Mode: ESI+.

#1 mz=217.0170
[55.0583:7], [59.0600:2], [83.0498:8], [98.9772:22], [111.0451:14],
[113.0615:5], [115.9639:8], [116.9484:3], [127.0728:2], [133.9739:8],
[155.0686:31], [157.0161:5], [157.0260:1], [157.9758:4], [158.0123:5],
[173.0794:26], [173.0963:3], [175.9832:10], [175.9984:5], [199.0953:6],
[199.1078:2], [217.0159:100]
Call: By mass alone: 111.0451 C6H7O2+, 83.0498 C5H7O+. No formula scored well. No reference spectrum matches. Elutes at 6 s.

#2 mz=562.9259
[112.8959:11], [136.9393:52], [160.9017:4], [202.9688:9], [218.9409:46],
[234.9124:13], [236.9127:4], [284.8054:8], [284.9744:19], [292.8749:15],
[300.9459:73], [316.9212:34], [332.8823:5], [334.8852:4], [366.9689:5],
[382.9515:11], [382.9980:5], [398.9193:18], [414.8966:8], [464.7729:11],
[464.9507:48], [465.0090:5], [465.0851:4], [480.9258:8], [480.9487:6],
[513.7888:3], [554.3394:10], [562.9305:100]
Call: Likely inorganic or metal-containing ion. Estimated probability 0.80. Elutes at 26 s.

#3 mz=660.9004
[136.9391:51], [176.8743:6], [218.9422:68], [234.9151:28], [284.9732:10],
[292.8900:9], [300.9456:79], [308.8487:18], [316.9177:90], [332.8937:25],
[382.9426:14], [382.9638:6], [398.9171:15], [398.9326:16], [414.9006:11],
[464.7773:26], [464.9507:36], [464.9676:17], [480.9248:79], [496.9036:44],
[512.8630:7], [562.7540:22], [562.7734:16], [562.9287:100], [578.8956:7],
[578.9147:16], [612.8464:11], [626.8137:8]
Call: Likely inorganic or metal-containing ion. Estimated probability 0.80. Elutes at 27 s.

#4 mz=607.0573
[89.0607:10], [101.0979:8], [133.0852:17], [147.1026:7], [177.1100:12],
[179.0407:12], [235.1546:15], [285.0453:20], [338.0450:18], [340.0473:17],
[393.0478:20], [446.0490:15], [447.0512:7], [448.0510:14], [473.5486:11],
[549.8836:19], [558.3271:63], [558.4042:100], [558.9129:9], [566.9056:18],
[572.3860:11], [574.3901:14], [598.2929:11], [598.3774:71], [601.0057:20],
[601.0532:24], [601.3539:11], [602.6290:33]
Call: Likely inorganic or metal-containing ion. This scan alone may not settle the call. Estimated probability 0.78. Elutes at 22 s.

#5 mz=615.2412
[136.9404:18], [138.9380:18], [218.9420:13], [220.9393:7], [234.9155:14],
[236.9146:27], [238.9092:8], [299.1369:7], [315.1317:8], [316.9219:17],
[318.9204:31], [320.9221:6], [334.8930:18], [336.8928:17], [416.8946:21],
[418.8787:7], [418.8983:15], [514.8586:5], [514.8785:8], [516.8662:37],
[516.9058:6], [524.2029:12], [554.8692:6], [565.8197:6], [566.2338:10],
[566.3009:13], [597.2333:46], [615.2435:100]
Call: Ion formula C33H35N4O8+; adduct and structure open. This scan alone may not settle the call. Elutes at 25 s.

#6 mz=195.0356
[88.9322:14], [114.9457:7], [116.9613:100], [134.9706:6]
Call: Likely inorganic or metal-containing ion. Estimated probability 0.80. Elutes at 12 s.

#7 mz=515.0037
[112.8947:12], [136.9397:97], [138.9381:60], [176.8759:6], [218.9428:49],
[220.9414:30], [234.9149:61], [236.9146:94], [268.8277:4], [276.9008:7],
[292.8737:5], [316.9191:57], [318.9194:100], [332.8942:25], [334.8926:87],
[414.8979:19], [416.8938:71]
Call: Likely inorganic or metal-containing ion. Estimated probability 0.80. Elutes at 24 s.

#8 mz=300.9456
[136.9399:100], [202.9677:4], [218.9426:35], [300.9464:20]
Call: Likely inorganic or metal-containing ion. Estimated probability 0.80. Elutes at 23 s.

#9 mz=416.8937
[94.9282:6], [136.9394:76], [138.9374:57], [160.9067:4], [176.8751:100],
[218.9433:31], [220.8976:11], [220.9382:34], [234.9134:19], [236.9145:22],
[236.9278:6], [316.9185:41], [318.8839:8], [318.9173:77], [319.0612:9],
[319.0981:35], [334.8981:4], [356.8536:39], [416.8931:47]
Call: Likely inorganic or metal-containing ion. Estimated probability 0.80. Elutes at 29 s.

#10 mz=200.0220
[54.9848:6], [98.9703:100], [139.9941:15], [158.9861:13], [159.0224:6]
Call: Likely calcium adduct ion: CaC6H10NO4+. This scan alone may not settle the call. Estimated probability 0.75. Elutes at 8 s.

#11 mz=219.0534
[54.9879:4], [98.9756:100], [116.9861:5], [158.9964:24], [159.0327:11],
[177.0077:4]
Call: Likely metal adduct ion. Estimated probability 0.60. Elutes at 7 s.

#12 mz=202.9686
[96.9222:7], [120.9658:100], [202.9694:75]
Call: Likely salt cluster ion: C2H6O6PNa2+. Estimated probability 0.97. Elutes at 23 s.

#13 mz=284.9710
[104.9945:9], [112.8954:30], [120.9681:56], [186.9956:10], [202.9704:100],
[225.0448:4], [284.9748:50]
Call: Likely inorganic or metal-containing ion. Estimated probability 0.80. Elutes at 25 s.

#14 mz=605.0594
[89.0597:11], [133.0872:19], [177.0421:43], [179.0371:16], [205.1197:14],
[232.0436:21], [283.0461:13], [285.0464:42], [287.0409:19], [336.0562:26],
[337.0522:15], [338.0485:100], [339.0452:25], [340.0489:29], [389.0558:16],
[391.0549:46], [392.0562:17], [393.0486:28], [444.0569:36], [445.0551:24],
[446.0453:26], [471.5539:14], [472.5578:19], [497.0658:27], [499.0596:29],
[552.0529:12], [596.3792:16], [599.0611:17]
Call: Likely inorganic or metal-containing ion. This scan alone may not settle the call. Estimated probability 0.78. Elutes at 21 s.

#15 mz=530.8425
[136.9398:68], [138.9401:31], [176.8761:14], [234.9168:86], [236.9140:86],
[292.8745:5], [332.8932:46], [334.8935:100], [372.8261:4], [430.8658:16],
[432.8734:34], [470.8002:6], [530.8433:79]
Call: Likely inorganic or metal-containing ion. Estimated probability 0.80. Elutes at 26 s.

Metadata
Sample origin: Homo sapiens
Method: positive mode
Time: 3 months
Material: serum
Treatment: aromatase inhibitor therapy
Clinical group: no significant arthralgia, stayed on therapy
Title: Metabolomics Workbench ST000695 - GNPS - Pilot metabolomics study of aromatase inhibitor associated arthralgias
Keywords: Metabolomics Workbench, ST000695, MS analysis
